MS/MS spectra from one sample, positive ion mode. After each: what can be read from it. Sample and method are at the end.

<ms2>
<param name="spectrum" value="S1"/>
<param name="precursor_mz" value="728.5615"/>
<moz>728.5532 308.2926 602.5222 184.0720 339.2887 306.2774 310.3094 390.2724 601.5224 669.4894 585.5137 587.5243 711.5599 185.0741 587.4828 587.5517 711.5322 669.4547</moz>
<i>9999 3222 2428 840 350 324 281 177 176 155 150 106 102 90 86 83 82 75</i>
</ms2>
Best ion formula, uncertain: C41H79NO7P+. Class: Glycerophospholipids. A better scan would help confirm this. Confidence 0.72. Retention 5.9 min.
Fragment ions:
  184.0720: C5H15NO4P+
  306.2774: C20H36NO+
  308.2926: C20H38NO+
  310.3094: C20H40NO+
  339.2887: C21H39O3+
  602.5222: C39H70O4+•
  728.5532: C41H79NO7P+ (precursor)

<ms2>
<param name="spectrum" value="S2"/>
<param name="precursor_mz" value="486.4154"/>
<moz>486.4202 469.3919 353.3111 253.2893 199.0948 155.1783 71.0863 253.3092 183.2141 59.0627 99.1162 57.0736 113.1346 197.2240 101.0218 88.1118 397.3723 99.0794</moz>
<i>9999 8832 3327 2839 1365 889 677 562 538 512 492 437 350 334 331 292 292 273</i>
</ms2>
By mass alone: 155.1783 C11H23+, 99.1162 C7H15+. Retention 5.8 min.

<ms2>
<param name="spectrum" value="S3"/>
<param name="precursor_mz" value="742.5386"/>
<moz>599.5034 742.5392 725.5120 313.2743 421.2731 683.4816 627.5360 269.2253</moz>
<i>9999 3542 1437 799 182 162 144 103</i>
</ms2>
Tentatively CCCCCC=CCC=CCC=CCC=CCCCC(=O)OC(COC(=O)CCCCCCCCCCCCCCC)COP(=O)(O)OCC or a related isomer (C41H73O8P, [M+NH4]+). Class: Glycerophospholipids. Confidence 0.52. Retention 5.8 min.
Ranked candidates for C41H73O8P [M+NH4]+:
  CCCCCC=CCC=CCC=CCC=CCCCC(=O)OC(COC(=O)CCCCCCCCCCCCCCC)COP(=O)(O)OCC: 0.52
  CCCCCC=CCC=CCC=CCC=CCCCC(=O)OCC(COP(=O)(O)OCC)OC(=O)CCCCCCCCCCCCCCC (in silico): 0.03
  other: 0.45
Fragment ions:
  313.2743: C19H37O3+
  599.5034: C39H67O4+ (C2H10NO4P lost)
  725.5120: C41H74O8P+ (NH3 lost)
  742.5392: C41H77NO8P+ (precursor)

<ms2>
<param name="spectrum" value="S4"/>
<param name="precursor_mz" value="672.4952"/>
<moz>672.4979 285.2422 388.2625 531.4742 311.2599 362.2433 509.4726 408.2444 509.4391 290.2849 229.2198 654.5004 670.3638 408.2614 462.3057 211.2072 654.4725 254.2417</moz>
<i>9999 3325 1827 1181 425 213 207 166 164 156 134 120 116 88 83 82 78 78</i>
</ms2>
A weak lead: PE O-32:3, C37H70NO7P, [M+H]+. Confidence 0.66. Retention 6.1 min.
Fragment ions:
  285.2422: C17H33O3+
  290.2849: C20H36N+
  311.2599: C22H33N+•
  362.2433: C18H37NO4P+
  509.4726: C36H61O+ (CH10NO6P lost)
  531.4742: C35H63O3+ (C2H8NO4P lost)
  672.4979: C37H71NO7P+ (precursor)

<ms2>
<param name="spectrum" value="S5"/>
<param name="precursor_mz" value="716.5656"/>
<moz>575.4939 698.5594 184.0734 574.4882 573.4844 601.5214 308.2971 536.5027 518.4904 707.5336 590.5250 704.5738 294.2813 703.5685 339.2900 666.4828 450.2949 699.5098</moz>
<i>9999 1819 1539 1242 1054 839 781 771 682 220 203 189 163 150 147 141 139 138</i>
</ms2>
Composition C40H78NO9+; not identified further. A better scan would help confirm this. Retention 6.1 min.

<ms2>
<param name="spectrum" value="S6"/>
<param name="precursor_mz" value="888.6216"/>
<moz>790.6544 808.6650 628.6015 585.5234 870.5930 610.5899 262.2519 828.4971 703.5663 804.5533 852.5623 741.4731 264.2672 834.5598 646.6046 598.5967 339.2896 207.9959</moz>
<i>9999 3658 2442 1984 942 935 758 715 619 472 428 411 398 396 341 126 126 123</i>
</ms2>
A weak lead: SHexCer 42:3;O2, C48H89NO11S, [M+H]+. Confidence 0.97. Retention 6.4 min.
Fragment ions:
  262.2519: C18H32N+
  610.5899: C42H76NO+
  790.6544: C48H88NO7+ (H2O4S lost)
  808.6650: C48H90NO8+ (SO3 lost)

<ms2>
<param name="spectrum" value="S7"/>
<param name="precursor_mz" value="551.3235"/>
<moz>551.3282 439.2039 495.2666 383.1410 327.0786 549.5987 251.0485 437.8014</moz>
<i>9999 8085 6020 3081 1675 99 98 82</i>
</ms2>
Tentatively bis(2,4-ditert-butylphenyl) phenyl phosphate, CC(C)(C)c1ccc(OP(=O)(Oc2ccccc2)Oc2ccc(C(C)(C)C)cc2C(C)(C)C)c(C(C)(C)C)c1 (C34H47O4P, [M+H]+). Class: Organic phosphoric acids and derivatives. Confidence 0.55. Retention 5.6 min.
Ranked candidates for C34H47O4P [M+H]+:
  bis(2,4-ditert-butylphenyl) phenyl phosphate, CC(C)(C)c1ccc(OP(=O)(Oc2ccccc2)Oc2ccc(C(C)(C)C)cc2C(C)(C)C)c(C(C)(C)C)c1: 0.55
  other: 0.45
Fragment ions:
  327.0786: C18H16O4P+
  383.1410: C22H24O4P+ (C12H24 lost)
  439.2039: C26H32O4P+ (C8H16 lost)
  495.2666: C30H40O4P+ (C4H8 lost)
  551.3282: C34H48O4P+ (precursor)

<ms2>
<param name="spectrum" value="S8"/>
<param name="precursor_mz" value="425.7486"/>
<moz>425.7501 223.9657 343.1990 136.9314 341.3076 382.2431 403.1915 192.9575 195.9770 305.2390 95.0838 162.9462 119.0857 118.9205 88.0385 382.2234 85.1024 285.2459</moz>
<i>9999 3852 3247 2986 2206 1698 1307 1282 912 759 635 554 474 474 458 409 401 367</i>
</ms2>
Reads as inorganic or metal-containing ion. A better scan would help confirm this. Confidence 0.78. Retention 6.1 min.

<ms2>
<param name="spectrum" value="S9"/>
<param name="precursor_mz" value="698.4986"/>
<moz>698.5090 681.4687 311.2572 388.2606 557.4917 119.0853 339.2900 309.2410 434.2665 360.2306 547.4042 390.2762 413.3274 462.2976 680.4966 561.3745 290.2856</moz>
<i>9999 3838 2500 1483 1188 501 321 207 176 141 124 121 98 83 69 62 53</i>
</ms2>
Formula candidates: C42H68NO7+ (92% of fragment height). Under C42H68NO7+: fragments: 681.4687 C42H65O7+, 557.4917 C37H65O3+, 339.2900 C21H39O3+, 311.2572 C19H35O3+, 309.2410 C19H33O3+, 119.0853 C9H11+. Retention 6.2 min.

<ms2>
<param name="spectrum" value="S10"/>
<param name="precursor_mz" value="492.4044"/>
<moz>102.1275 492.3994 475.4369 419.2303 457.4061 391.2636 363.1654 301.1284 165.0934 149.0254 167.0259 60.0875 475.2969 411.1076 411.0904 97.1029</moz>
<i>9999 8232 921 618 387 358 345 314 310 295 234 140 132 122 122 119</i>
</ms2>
Formula candidates: C30H54NO4+ (35% of fragment height). By mass alone: 102.1275 C6H16N+. Retention 5.9 min.

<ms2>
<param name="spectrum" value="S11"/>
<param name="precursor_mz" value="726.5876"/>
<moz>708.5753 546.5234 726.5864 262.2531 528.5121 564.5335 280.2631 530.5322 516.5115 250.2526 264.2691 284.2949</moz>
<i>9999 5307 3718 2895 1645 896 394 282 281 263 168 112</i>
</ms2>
A weak lead: HexCer 36:2;O2, C42H79NO8, [M+H]+. Confidence 0.63. Retention 6.3 min.
Fragment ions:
  262.2531: C18H32N+
  528.5121: C36H66NO+ (C6H14O7 lost)
  546.5234: C36H68NO2+ (C6H12O6 lost)
  564.5335: C36H70NO3+ (C6H10O5 lost)
  708.5753: C42H78NO7+ (H2O lost)
  726.5864: C42H80NO8+ (precursor)

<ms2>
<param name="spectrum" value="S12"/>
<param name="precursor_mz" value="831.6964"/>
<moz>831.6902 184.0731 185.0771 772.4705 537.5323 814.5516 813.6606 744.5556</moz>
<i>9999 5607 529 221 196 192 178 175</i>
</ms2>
Ion C47H96N2O7P+, likely [M+H]+ of C47H95N2O7P; structure open. A better scan would help confirm this. Confidence 0.77. Retention 6.1 min.
Fragment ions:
  184.0731: C5H15NO4P+
  831.6902: C47H96N2O7P+ (precursor)

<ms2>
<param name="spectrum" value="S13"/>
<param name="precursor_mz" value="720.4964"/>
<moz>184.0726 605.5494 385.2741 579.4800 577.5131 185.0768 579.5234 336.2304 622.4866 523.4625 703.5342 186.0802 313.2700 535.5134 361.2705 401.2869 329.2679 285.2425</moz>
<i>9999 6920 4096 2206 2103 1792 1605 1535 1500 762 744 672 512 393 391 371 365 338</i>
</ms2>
Composition C41H71NO7P+; not identified further. Retention 6.1 min.

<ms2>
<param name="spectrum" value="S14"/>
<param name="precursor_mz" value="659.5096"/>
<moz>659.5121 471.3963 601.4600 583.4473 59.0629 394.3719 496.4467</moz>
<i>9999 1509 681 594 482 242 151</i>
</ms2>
Formula candidates: C36H72N2O6P+ (84% of fragment height). Retention 5.8 min.

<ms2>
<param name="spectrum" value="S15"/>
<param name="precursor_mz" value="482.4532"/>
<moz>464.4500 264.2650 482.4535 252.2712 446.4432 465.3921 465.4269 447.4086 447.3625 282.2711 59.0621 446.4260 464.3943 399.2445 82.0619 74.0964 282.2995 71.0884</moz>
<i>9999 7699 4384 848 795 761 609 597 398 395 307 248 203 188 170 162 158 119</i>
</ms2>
Best ion formula, uncertain: C30H60NO3+. A better scan would help confirm this. Retention 5.6 min.

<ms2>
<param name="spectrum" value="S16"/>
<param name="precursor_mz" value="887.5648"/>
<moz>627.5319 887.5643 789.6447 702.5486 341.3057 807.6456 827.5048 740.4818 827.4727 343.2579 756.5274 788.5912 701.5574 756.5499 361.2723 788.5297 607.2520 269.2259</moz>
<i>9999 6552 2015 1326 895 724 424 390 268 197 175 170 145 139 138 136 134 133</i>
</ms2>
A weak lead: PI 38:4, C47H83O13P, [M+H]+. Confidence 0.61. Retention 5.9 min.
Fragment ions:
  341.3057: C21H41O3+
  627.5319: C41H71O4+
  827.5048: C44H76O12P+ (C3H8O lost)
  887.5643: C47H84O13P+ (precursor)

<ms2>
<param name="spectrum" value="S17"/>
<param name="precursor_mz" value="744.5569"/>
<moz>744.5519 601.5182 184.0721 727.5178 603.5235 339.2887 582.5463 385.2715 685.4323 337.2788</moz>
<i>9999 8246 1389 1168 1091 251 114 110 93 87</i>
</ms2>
Best ion formula, uncertain: C41H79NO8P+. Class: Glycerophospholipids. Confidence 0.77. Retention 6.0 min.
Fragment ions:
  184.0721: C5H15NO4P+
  601.5182: C39H69O4+ (C2H10NO4P lost)
  744.5519: C41H79NO8P+ (precursor)

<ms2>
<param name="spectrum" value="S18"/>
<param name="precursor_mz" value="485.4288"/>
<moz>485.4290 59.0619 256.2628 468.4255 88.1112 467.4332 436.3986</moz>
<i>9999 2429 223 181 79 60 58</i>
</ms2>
Best ion formula, uncertain: C28H57N2O4+. Another ion of the same compound would help confirm this. Retention 5.6 min.

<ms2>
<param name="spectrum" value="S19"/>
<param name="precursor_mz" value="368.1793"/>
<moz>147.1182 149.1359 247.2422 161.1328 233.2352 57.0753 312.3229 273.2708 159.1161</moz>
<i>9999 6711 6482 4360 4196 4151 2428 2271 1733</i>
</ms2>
By mass alone: 161.1328 C12H17+, 159.1161 C12H15+. Retention 6.1 min.

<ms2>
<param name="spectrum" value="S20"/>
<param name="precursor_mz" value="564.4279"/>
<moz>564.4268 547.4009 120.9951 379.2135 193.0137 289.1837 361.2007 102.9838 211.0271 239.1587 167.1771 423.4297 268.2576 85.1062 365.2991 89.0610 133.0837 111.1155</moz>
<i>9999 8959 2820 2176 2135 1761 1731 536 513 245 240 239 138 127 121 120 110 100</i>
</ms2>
Tentatively Propanoic acid, 3,3'-sulfonylbis-, didodecyl ester, CCCCCCCCCCCCOC(=O)CCS(=O)(=O)CCC(=O)OCCCCCCCCCCCC or a related isomer (C30H58O6S, [M+NH4]+). Confidence 0.61. Retention 5.8 min.
Ranked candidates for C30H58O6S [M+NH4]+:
  Propanoic acid, 3,3'-sulfonylbis-, didodecyl ester, CCCCCCCCCCCCOC(=O)CCS(=O)(=O)CCC(=O)OCCCCCCCCCCCC: 0.61
  other: 0.39
Fragment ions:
  102.9838: C3H3O2S+
  120.9951: C3H5O3S+
  211.0271: C6H11O6S+
  289.1837: C15H29O3S+
  379.2135: C18H35O6S+ (C12H27N lost)
  547.4009: C30H59O6S+ (NH3 lost)
  564.4268: C30H62NO6S+ (precursor)

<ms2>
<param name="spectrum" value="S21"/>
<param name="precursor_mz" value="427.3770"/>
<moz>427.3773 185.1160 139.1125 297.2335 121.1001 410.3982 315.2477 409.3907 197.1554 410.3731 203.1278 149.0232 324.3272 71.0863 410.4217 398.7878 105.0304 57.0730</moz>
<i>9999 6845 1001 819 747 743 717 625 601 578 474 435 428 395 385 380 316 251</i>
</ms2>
Ion C26H51O4+, likely [M+H]+ of C26H50O4; structure open. A better scan would help confirm this. Confidence 0.87. Retention 5.6 min.
Fragment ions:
  71.0863: C5H11+
  121.1001: C9H13+
  185.1160: C10H17O3+
  203.1278: C10H19O4+
  427.3773: C26H51O4+ (precursor)

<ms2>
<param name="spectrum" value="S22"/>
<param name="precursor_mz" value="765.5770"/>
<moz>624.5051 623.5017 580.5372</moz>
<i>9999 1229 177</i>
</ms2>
Best ion formula, uncertain: C43H83NaO7P+. Another ion of the same compound would help confirm this. Confidence 0.67. Retention 6.4 min.

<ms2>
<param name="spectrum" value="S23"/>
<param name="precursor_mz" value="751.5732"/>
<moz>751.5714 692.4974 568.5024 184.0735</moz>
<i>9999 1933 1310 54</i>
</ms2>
Ion C41H81N2NaO6P+, likely [M+Na]+ of C41H81N2O6P; structure open. Class: Sphingolipids. Confidence 0.82. Retention 6.2 min.
Fragment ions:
  568.5024: C36H67NNaO2+ (C5H14NO4P lost)
  692.4974: C38H72NNaO6P+ (C3H9N lost)
  751.5714: C41H81N2NaO6P+ (precursor)

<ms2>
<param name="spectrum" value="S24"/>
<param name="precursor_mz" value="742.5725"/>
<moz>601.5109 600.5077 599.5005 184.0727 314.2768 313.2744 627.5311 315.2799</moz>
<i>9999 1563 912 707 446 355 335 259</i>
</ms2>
Ion C42H81NO7P+, likely [M+H]+ of C42H80NO7P; structure open. Class: Glycerophospholipids. A better scan would help confirm this. Confidence 0.75. Retention 6.4 min.
Fragment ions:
  184.0727: C5H15NO4P+
  599.5005: C39H67O4+ (C3H14NO3P lost)
  600.5077: C35H71NO4P+ (C7H10O3 lost)

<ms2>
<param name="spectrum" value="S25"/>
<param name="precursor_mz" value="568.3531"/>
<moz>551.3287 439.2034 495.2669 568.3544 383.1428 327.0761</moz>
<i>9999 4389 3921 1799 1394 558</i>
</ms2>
Ion C34H51NO4P+, likely [M+NH4]+ of C34H47O4P; structure open. Confidence 0.90. Retention 5.6 min.
Ranked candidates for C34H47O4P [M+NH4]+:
  bis(2,4-ditert-butylphenyl) phenyl phosphate, CC(C)(C)c1ccc(OP(=O)(Oc2ccccc2)Oc2ccc(C(C)(C)C)cc2C(C)(C)C)c(C(C)(C)C)c1: 0.22
  CC(C)(C)c1ccc(OP(=O)(Oc2ccc(C(C)(C)C)cc2)Oc2ccc(C(C)(C)C)cc2C(C)(C)C)cc1 (in silico): 0.12
  other: 0.66
Fragment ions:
  327.0761: C18H16O4P+
  439.2034: C26H32O4P+ (C8H19N lost)
  495.2669: C30H40O4P+ (C4H11N lost)
  551.3287: C34H48O4P+ (NH3 lost)
  568.3544: C34H51NO4P+ (precursor)

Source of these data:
Organism: Mus musculus
Strain: C57BL/6
Time: 24 weeks of age
Material: sciatic nerve
Treatment: high-fat diet plus streptozotocin
Project: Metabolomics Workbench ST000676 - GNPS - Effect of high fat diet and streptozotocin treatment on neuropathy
